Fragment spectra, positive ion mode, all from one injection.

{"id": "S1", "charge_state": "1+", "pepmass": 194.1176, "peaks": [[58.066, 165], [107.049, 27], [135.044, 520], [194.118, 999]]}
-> Ion C11H16NO2+, likely [M]+ of C11H16NO2; structure open. (p = 0.88). tR 275 s.
Assigned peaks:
58.066 C3H8N+ (C8H8O2 lost)
107.049 C7H7O+ (C4H9NO lost)
135.044 C8H7O2+ (C3H9N lost)
194.118 C11H16NO2+ (precursor)
Ranked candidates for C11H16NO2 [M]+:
(4-carboxyphenyl)methyl-trimethylazanium, C[N+](C)(C)Cc1ccc(C(=O)O)cc1, p=57%
(3-carboxyphenyl)methyl-trimethylazanium, C[N+](C)(C)Cc1cccc(C(=O)O)c1, p=6%
none of these, p=37%

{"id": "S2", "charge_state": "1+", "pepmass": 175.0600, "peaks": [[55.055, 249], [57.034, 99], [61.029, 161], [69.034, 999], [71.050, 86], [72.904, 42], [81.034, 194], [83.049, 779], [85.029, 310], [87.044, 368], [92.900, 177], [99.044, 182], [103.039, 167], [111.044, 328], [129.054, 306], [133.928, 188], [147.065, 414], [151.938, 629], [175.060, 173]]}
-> Ion C7H11O5+, likely [M+H]+ of C7H10O5; structure open. (p = 0.73). tR 276 s.
Assigned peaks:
55.055 C4H7+ (C3H4O5 lost)
57.034 C3H5O+ (C4H6O4 lost)
61.029 C2H5O2+ (C5H6O3 lost)
69.034 C4H5O+ (C3H6O4 lost)
71.050 C4H7O+ (C3H4O4 lost)
81.034 C5H5O+ (C2H6O4 lost)
83.049 C5H7O+ (C2H4O4 lost)
85.029 C4H5O2+ (C3H6O3 lost)
87.044 C4H7O2+ (C3H4O3 lost)
99.044 C5H7O2+ (C2H4O3 lost)
103.039 C4H7O3+ (C3H4O2 lost)
111.044 C6H7O2+ (CH2O2 + H2O lost)
129.054 C6H9O3+ (CH2O2 lost)
147.065 C6H11O4+ (CO lost)
175.060 C7H11O5+ (precursor)
Ranked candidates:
O=COC1COC2C(O)COC12 as [M+H]+, p=41%
[2-(3,4-dihydroxyoxolan-2-yl)-2-hydroxyethyl] formate, O=COCC(O)C1OCC(O)C1O as [M+H-H2O]+, p=6%
3,5,10,11-tetraoxatricyclo[6.2.1.02,6]undecan-7-ol, OC1C2COC(O2)C2OCOC12 as [M+H]+, p=6%
none of these, p=47%

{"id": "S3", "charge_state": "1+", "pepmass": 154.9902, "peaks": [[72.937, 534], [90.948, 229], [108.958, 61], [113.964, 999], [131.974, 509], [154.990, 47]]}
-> Likely inorganic or metal-containing ion. (p = 0.80). tR 282 s.

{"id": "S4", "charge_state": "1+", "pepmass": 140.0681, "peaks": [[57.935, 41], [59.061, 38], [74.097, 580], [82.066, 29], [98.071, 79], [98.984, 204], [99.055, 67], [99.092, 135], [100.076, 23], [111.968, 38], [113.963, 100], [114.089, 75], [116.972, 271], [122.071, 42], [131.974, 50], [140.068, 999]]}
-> Small ions: 99.055 C4H7N2O+. tR 284 s.

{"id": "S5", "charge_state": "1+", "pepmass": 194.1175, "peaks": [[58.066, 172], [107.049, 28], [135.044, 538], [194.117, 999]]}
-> Ion C11H16NO2+, likely [M]+ of C11H16NO2; structure open. (p = 0.88). tR 286 s.
Assigned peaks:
58.066 C3H8N+ (C8H8O2 lost)
107.049 C7H7O+ (C4H9NO lost)
135.044 C8H7O2+ (C3H9N lost)
194.117 C11H16NO2+ (precursor)
Ranked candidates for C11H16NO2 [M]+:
(4-carboxyphenyl)methyl-trimethylazanium, C[N+](C)(C)Cc1ccc(C(=O)O)cc1, p=57%
(3-carboxyphenyl)methyl-trimethylazanium, C[N+](C)(C)Cc1cccc(C(=O)O)c1, p=6%
none of these, p=37%

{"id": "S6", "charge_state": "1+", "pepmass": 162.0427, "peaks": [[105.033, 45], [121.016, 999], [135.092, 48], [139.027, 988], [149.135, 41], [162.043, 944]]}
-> Reads as calcium adduct ion (CaC2H10N4O2+). (p = 0.67). tR 288 s.

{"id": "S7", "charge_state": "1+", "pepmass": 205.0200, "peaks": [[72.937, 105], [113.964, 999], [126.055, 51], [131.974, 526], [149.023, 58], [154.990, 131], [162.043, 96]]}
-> Likely inorganic or metal-containing ion. (p = 0.80). tR 289 s.

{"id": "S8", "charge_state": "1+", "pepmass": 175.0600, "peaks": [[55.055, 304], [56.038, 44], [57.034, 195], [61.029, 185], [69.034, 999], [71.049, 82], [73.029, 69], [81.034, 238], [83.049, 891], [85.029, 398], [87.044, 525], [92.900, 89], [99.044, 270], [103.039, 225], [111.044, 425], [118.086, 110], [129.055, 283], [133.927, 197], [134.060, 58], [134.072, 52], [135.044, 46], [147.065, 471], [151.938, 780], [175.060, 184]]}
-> Ion C7H11O5+, likely [M+H]+ of C7H10O5; structure open. (p = 0.73). tR 289 s.
Assigned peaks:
55.055 C4H7+ (C3H4O5 lost)
57.034 C3H5O+ (C4H6O4 lost)
61.029 C2H5O2+ (C5H6O3 lost)
69.034 C4H5O+ (C3H6O4 lost)
71.049 C4H7O+ (C3H4O4 lost)
73.029 C3H5O2+ (C4H6O3 lost)
81.034 C5H5O+ (C2H6O4 lost)
83.049 C5H7O+ (C2H4O4 lost)
85.029 C4H5O2+ (C3H6O3 lost)
87.044 C4H7O2+ (C3H4O3 lost)
99.044 C5H7O2+ (C2H4O3 lost)
103.039 C4H7O3+ (C3H4O2 lost)
111.044 C6H7O2+ (CH2O2 + H2O lost)
129.055 C6H9O3+ (CH2O2 lost)
147.065 C6H11O4+ (CO lost)
175.060 C7H11O5+ (precursor)
Ranked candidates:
O=COC1COC2C(O)COC12 as [M+H]+, p=41%
[2-(3,4-dihydroxyoxolan-2-yl)-2-hydroxyethyl] formate, O=COCC(O)C1OCC(O)C1O as [M+H-H2O]+, p=6%
3,5,10,11-tetraoxatricyclo[6.2.1.02,6]undecan-7-ol, OC1C2COC(O2)C2OCOC12 as [M+H]+, p=6%
none of these, p=47%

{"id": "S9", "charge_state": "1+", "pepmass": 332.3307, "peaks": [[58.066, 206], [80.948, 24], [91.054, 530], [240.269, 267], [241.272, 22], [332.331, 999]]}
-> Likely Benzyl-dimethyl-tetradecylammonium, CCCCCCCCCCCCCC[N+](C)(C)Cc1ccccc1 or a close isomer (C23H42N, [M]+). Likely class: Benzene and substituted derivatives. (p = 0.86). tR 291 s.
Assigned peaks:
58.066 C3H8N+
91.054 C7H7+
240.269 C16H34N+ (C7H8 lost)
332.331 C23H42N+ (precursor)
Ranked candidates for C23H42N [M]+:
Benzyl-dimethyl-tetradecylammonium, CCCCCCCCCCCCCC[N+](C)(C)Cc1ccccc1, p=86%
none of these, p=14%

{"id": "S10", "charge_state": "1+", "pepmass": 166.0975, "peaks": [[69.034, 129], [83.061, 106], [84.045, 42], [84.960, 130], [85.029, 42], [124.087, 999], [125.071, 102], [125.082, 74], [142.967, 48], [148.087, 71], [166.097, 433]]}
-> Ion C8H12N3O+, likely [M+H]+ of C8H11N3O; structure open. (p = 0.82). tR 293 s.
Assigned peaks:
69.034 C4H5O+ (C4H7N3 lost)
83.061 C4H7N2+ (C4H5NO lost)
84.045 C4H6NO+ (C4H6N2 lost)
124.087 C6H10N3+ (C2H2O lost)
125.071 C6H9N2O+ (C2H3N lost)
148.087 C8H10N3+ (H2O lost)
166.097 C8H12N3O+ (precursor)

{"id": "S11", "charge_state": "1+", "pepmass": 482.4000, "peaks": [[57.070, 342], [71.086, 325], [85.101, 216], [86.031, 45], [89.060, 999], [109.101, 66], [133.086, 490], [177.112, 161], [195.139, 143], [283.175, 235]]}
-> Tentative composition C32H52NO2+. Another ion of the same compound would help confirm this. (p = 0.79). tR 296 s.
Assigned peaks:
57.070 C4H9+
71.086 C5H11+
85.101 C6H13+
109.101 C8H13+
195.139 C12H19O2+

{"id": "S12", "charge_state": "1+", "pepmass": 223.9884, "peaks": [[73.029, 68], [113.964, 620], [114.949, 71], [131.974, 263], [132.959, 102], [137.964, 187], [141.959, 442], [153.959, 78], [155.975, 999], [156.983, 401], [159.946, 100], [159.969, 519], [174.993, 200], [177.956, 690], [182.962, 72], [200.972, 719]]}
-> Likely inorganic or metal-containing ion. (p = 0.80). tR 296 s.

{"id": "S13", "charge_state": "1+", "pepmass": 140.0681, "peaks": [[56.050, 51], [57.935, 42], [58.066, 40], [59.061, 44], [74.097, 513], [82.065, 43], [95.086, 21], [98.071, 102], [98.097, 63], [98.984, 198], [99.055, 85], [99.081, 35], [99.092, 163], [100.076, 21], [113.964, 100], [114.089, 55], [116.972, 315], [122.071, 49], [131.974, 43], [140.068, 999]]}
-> Small ions: 99.055 C4H7N2O+, 58.066 C3H8N+, 56.050 C3H6N+. tR 300 s.

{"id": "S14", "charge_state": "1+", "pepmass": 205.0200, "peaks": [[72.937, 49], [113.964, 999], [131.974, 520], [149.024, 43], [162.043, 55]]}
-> Likely inorganic or metal-containing ion. (p = 0.80). tR 300 s.

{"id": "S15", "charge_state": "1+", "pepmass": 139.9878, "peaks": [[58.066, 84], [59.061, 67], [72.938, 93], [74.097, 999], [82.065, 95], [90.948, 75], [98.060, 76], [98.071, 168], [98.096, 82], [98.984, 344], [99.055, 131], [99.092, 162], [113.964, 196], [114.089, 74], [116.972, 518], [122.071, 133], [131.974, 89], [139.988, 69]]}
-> Likely inorganic or metal-containing ion. This scan alone may not settle the call. (p = 0.78). tR 301 s.

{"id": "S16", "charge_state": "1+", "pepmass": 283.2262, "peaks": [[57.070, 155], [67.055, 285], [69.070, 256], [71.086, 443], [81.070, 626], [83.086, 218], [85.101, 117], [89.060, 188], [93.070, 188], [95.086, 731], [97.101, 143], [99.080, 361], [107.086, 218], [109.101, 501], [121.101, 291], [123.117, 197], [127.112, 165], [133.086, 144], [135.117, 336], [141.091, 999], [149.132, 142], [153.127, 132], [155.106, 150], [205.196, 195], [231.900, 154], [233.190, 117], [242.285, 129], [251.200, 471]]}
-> A weak lead: FA 16:2;O methyl ester, C17H30O3, [M+H]+. (p = 0.51). tR 304 s.
Assigned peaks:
57.070 C4H9+
67.055 C5H7+
69.070 C5H9+
71.086 C5H11+
81.070 C6H9+
83.086 C6H11+
85.101 C6H13+ (C11H18O3 lost)
93.070 C7H9+ (C10H22O3 lost)
95.086 C7H11+ (C10H20O3 lost)
97.101 C7H13+ (C10H18O3 lost)
99.080 C6H11O+ (C11H20O2 lost)
107.086 C8H11+ (C9H20O3 lost)
109.101 C8H13+ (C9H18O3 lost)
121.101 C9H13+ (C8H18O3 lost)
123.117 C9H15+ (C8H16O3 lost)
127.112 C8H15O+ (C9H16O2 lost)
135.117 C10H15+ (C7H16O3 lost)
141.091 C8H13O2+ (C9H18O lost)
149.132 C11H17+ (C6H14O3 lost)
153.127 C10H17O+ (C7H14O2 lost)
155.106 C9H15O2+ (C8H16O lost)
205.196 C15H25+ (C2H6O3 lost)
233.190 C16H25O+ (CH6O2 lost)
251.200 C16H27O2+ (CH4O lost)

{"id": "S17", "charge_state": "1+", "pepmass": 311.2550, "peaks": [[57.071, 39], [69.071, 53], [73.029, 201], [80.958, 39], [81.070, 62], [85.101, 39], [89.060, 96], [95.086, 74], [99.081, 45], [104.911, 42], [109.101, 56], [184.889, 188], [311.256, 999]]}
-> Ion C17H36NaO3+, likely [M+Na]+ of C17H36O3; structure open. Another ion of the same compound would help confirm this. (p = 0.86). tR 305 s.
Assigned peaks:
57.071 C4H9+
69.071 C5H9+
73.029 C3H5O2+
81.070 C6H9+
85.101 C6H13+
95.086 C7H11+
99.081 C6H11O+
109.101 C8H13+
311.256 C17H36NaO3+ (precursor)

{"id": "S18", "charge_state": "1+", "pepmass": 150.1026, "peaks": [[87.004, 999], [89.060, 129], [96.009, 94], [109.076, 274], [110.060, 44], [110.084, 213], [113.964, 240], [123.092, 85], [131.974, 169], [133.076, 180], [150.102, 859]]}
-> The ion is C8H12N3+. This scan alone may not settle the call. tR 306 s.

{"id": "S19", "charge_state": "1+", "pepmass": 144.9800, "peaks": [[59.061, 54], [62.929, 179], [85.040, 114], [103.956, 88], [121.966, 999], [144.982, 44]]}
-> Likely inorganic or metal-containing ion. This scan alone may not settle the call. (p = 0.70). tR 306 s.

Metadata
Source given for the study: environmental samples
Instrument: Q Exactive
Preparation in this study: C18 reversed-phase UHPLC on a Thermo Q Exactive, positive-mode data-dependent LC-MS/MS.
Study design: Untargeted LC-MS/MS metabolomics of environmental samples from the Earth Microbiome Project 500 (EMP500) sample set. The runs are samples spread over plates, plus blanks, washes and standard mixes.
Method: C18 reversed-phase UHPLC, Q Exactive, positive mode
Dataset: EMP 500 Metabolomics
